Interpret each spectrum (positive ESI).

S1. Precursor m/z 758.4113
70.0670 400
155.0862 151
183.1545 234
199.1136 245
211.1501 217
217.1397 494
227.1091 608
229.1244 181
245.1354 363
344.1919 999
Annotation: Ion C37H56N7O10+, likely [M+H]+ of C37H55N7O10; structure open. This scan alone may not settle the call. (p = 0.78). Elutes at 323 s.
Peak assignments: 155.0862: C12H11+; 217.1397: C7H17N6O2+; 245.1354: C8H17N6O3+
Ranked candidates for C37H55N7O10 [M+H]+: 0.16 CC(NC(=O)C(N)C(C)C)C(=O)N1CCCC1C(=O)NC(Cc1ccccc1)C(=O)N1CCCC1C(=O)NC(CCC(=O)O)C(=O)NC(C(=O)O)C(C)C (in silico); 0.84 other

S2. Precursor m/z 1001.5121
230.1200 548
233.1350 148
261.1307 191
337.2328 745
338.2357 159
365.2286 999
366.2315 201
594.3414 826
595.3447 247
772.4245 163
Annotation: Ion C50H69N10O12+, likely [M+H]+ of C50H68N10O12; structure open. This scan alone may not settle the call. (p = 0.88). Elutes at 325 s.
Peak assignments: 233.1350: C7H17N6O3+; 261.1307: C8H17N6O4+; 337.2328: C15H33N2O6+
Ranked candidates for C50H68N10O12 [M+H]+: 0.31 CCC(C)C(NC(=O)C1CCCN1C(=O)CNC(=O)C1CCCN1C(=O)C(Cc1ccccc1)NC(=O)C1CCCN1C(=O)C(N)Cc1ccc(O)cc1)C(=O)N1CCCC1C(=O)NC(CC(N)=O)C(=O)O; 0.69 other

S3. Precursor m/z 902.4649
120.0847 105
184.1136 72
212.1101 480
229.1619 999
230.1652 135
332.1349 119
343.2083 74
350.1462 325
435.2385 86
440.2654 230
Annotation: Tentative composition C42H64N9O13+. This scan alone may not settle the call. Elutes at 319 s.

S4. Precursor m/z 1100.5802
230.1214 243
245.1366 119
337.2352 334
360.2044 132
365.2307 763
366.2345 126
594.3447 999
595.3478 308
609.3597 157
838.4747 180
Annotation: The ion is C55H78N11O13+. This scan alone may not settle the call. (p = 0.95). Elutes at 315 s.
Peak assignments: 337.2352: C16H29N6O2+

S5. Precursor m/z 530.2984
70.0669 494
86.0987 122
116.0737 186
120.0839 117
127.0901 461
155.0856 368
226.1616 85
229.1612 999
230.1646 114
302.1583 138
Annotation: The ion is C27H40N5O6+. This scan alone may not settle the call. Much of the strong signal is not assigned to this ion. Elutes at 325 s.

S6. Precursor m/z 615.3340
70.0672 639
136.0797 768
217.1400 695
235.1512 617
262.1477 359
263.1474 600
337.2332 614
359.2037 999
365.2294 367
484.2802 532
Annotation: Unknown. Elutes at 323 s.

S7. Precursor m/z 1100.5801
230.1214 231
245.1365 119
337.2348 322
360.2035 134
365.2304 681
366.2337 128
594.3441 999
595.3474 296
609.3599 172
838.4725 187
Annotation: The ion is C55H78N11O13+. This scan alone may not settle the call. (p = 0.91). Elutes at 318 s.
Peak assignments: 337.2348: C16H29N6O2+; 360.2035: C18H26N5O3+

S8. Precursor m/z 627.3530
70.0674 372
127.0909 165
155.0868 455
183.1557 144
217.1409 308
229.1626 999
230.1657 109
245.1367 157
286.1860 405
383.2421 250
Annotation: Tentative composition C32H47N6O7+. This scan alone may not settle the call. Elutes at 317 s.

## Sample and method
Species: Burkholderia
Mass spectrometer: impact
This injection: genotype: hmgA variant; medium: LB; extract: solid-phase extraction; strain: Burkholderia cenocepacia J2315
Dataset: Burkholderia trimethoprim LB
